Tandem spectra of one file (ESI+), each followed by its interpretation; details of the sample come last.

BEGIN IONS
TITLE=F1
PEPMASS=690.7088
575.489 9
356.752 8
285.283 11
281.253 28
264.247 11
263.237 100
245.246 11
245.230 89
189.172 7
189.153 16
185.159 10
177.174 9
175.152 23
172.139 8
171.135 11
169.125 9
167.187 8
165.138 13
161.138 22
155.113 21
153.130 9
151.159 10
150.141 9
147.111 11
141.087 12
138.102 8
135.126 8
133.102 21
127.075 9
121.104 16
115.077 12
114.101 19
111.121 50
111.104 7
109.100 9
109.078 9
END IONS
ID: Low-mass fragments fit 138.102 C7H12N3+, 133.102 C10H13+, 115.077 C6H11O2+. No formula scored well. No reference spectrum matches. tR 10.1 min. CE 20.

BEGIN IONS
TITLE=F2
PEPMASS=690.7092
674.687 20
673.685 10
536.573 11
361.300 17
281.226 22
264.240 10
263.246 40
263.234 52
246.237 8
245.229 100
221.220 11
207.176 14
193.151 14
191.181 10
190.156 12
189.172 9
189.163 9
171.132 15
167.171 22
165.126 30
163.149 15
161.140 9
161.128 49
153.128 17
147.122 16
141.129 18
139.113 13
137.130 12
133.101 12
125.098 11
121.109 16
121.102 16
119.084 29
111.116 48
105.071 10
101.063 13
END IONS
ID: Losses from the precursor: NH3 to 673.685. Low-mass fragments fit 163.149 C12H19+, 161.140 C6H17N4O+, 133.101 C10H13+, 111.116 C8H15+, 105.071 C8H9+. No formula scored well. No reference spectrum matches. tR 10.1 min. CE 20.

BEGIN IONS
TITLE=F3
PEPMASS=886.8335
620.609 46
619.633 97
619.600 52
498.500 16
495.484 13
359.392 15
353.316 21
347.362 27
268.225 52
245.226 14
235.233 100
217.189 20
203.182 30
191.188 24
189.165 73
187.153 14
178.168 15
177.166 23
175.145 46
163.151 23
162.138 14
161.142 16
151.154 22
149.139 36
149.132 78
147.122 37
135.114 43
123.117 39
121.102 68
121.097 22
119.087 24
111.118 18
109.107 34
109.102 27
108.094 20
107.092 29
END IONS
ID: Low-mass fragments fit 149.132 C11H17+, 111.118 C8H15+, 109.102 C8H13+. No formula scored well. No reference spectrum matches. tR 10.2 min. CE 20.

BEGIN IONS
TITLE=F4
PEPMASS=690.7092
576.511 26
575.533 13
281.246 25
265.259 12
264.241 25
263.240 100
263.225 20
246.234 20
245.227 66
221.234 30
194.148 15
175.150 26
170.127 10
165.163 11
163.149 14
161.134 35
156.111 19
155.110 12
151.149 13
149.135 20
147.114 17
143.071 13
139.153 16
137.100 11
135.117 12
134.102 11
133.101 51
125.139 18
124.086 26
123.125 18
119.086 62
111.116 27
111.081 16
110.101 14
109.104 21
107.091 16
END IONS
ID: Low-mass fragments fit 163.149 C12H19+, 161.134 C12H17+, 151.149 C11H19+, 143.071 C7H11O3+, 119.086 C9H11+, 111.081 C7H11O+. No formula scored well. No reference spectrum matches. tR 10.2 min. CE 20.

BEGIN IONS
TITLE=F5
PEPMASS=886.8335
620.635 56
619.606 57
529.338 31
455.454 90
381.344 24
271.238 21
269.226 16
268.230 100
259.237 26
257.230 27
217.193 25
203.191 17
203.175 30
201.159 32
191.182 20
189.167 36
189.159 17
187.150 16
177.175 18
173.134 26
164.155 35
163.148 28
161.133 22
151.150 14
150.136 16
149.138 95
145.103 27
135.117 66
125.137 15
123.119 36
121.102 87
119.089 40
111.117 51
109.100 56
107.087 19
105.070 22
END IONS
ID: Low-mass fragments fit 161.133 C12H17+, 111.117 C8H15+, 105.070 C8H9+. No formula scored well. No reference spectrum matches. tR 10.2 min. CE 20.

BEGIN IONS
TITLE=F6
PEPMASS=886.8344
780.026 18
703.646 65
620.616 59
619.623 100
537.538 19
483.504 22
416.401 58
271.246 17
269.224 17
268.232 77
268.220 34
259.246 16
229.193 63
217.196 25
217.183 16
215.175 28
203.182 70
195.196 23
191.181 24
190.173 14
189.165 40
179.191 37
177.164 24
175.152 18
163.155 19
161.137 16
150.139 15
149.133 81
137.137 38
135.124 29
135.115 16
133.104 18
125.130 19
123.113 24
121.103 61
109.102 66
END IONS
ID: Low-mass fragments fit 163.155 C6H19N4O+, 149.133 C11H17+, 109.102 C8H13+. No formula scored well. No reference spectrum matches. tR 10.2 min. CE 20.

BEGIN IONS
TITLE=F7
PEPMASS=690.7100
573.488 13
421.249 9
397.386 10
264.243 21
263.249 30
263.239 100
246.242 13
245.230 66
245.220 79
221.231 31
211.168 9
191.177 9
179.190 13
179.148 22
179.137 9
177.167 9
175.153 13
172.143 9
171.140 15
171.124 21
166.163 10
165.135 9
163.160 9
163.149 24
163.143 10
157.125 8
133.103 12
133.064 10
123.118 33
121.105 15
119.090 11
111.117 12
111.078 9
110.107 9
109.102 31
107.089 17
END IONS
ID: Low-mass fragments fit 163.149 C12H19+, 111.117 C8H15+, 109.102 C8H13+. No formula scored well. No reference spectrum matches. tR 10.2 min. CE 20.

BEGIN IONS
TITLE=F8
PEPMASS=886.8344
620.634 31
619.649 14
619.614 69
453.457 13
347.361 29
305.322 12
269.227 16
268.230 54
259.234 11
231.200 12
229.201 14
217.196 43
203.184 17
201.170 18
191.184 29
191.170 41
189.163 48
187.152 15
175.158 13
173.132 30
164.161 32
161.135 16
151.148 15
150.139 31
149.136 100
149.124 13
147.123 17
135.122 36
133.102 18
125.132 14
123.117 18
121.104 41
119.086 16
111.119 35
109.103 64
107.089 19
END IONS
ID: Low-mass fragments fit 133.102 C10H13+, 125.132 C9H17+, 119.086 C9H11+. No formula scored well. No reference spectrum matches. tR 10.2 min. CE 20.

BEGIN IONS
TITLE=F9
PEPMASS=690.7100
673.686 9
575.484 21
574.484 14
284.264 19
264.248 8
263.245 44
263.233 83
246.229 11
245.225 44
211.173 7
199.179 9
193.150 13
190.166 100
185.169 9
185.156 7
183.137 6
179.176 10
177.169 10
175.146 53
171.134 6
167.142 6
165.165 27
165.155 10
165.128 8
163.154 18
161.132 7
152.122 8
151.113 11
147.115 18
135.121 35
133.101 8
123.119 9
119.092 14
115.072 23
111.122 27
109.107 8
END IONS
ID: Ion formula probably C46H92NO2+. Some main peaks are unassigned, so the spectrum may be mixed. tR 10.2 min. CE 20.

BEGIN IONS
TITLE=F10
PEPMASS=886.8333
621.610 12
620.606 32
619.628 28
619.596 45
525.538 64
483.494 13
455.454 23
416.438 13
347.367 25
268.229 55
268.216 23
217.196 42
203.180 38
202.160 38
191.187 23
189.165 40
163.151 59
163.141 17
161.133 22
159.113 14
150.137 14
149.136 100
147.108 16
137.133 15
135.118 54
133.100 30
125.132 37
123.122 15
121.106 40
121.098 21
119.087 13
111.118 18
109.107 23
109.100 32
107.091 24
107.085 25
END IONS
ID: Low-mass fragments fit 161.133 C12H17+, 137.133 C10H17+, 125.132 C9H17+, 111.118 C8H15+, 107.085 C8H11+. No formula scored well. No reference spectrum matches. tR 10.2 min. CE 20.

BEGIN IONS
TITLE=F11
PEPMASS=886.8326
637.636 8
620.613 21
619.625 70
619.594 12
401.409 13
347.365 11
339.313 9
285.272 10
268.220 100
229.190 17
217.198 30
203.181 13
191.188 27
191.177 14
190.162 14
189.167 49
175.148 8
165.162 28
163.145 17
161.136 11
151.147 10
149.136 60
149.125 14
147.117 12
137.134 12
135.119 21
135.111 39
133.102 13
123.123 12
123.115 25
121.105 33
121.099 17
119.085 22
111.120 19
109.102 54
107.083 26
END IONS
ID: Low-mass fragments fit 147.117 C11H15+, 137.134 C10H17+, 133.102 C10H13+, 109.102 C8H13+. No formula scored well. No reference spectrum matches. tR 10.2 min. CE 20.

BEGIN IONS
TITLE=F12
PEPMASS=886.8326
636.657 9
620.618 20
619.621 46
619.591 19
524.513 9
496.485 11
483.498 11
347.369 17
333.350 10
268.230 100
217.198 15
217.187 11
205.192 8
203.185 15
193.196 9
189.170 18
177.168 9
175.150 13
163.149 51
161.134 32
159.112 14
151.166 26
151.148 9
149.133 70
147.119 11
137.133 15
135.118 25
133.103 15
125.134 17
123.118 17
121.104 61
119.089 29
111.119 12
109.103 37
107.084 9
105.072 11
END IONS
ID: Low-mass fragments fit 163.149 C12H19+, 161.134 C12H17+, 149.133 C11H17+, 137.133 C10H17+. No formula scored well. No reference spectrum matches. tR 10.2 min. CE 20.

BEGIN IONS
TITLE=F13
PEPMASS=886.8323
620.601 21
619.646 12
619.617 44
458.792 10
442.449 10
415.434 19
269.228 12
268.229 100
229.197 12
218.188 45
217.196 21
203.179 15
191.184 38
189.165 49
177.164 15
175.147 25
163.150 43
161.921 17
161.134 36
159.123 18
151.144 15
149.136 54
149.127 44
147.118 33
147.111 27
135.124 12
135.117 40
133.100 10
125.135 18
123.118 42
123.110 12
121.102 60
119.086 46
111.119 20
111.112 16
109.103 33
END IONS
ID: Low-mass fragments fit 161.134 C12H17+, 147.118 C11H15+, 119.086 C9H11+. No formula scored well. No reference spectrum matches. tR 10.2 min. CE 20.

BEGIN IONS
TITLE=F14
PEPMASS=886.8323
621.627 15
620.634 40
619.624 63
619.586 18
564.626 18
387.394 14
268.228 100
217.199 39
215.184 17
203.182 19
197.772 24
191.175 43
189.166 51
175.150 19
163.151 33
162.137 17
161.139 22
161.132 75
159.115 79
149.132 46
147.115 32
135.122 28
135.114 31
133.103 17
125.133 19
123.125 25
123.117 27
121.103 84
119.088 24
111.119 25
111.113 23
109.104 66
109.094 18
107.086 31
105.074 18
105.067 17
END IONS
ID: Low-mass fragments fit 161.139 C6H17N4O+, 161.132 C12H17+, 125.133 C9H17+, 107.086 C8H11+. No formula scored well. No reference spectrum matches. tR 10.2 min. CE 20.

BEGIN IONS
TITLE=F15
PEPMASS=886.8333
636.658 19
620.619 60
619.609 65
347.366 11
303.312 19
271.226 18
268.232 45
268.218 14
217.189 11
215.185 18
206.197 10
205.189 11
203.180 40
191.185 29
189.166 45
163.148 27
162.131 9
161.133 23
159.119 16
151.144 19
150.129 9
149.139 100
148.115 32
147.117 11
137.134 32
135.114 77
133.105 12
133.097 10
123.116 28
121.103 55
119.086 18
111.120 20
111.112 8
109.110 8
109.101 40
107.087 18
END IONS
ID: Low-mass fragments fit 163.148 C12H19+, 161.133 C12H17+, 147.117 C11H15+, 133.097 C5H13N2O2+, 119.086 C9H11+, 109.101 C8H13+, 107.087 C8H11+. No formula scored well. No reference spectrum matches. tR 10.2 min. CE 20.

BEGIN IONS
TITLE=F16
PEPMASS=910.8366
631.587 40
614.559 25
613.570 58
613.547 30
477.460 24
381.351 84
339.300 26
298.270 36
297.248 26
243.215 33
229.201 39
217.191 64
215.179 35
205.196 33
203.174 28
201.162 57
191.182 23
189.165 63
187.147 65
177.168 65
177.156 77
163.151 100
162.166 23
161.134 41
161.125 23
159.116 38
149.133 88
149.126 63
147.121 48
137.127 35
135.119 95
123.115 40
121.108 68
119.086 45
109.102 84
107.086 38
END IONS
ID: Low-mass fragments fit 161.134 C12H17+, 149.133 C11H17+, 119.086 C9H11+, 109.102 C8H13+, 107.086 C8H11+. No formula scored well. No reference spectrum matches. tR 10.2 min. CE 20.

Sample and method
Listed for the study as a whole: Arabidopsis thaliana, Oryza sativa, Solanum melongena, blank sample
Acquired on: Waters XEVO-G2QTOF
Dataset: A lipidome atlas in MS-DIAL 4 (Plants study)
